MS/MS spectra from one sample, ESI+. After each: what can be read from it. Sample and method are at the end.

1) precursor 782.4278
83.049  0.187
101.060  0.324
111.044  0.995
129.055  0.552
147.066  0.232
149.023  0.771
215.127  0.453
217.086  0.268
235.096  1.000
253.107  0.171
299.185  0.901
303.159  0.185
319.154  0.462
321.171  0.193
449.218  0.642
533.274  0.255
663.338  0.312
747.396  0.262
Fragments with one fitting formula: 147.066 C6H11O4+, 129.055 C6H9O3+, 111.044 C6H7O2+, 101.060 C5H9O2+, 83.049 C5H7O+. RT 411 s.

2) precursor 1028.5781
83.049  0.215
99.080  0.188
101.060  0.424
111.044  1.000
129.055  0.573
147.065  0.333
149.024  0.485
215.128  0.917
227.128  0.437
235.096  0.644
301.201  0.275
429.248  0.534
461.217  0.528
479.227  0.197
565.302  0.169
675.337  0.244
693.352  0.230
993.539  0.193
Tentative composition C52H86NO19+. RT 401 s.
Assigned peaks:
  993.539: C52H81O18+
  693.352: C29H57O18+
  675.337: C36H51O12+
  479.227: C25H35O9+
  461.217: C25H33O8+
  429.248: C22H37O8+
  301.201: C16H29O5+
  235.096: C13H15O4+
  227.128: C12H19O4+
  215.128: C11H19O4+
  149.024: C8H5O3+
  147.065: C6H11O4+
  129.055: C6H9O3+
  111.044: C6H7O2+
  101.060: C5H9O2+
  99.080: C6H11O+
  83.049: C5H7O+

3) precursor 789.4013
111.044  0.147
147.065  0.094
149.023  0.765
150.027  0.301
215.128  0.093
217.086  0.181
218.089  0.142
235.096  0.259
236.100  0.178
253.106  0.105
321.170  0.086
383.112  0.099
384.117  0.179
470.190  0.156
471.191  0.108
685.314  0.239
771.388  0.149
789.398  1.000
Fragments with one fitting formula: 147.065 C6H11O4+, 111.044 C6H7O2+. RT 406 s.

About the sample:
Study organism: Homo sapiens
MS platform: Q Exactive
Setting: house
Extract: ethanol
Material: surface swab
Dataset: Homechem LCMS data
Tags: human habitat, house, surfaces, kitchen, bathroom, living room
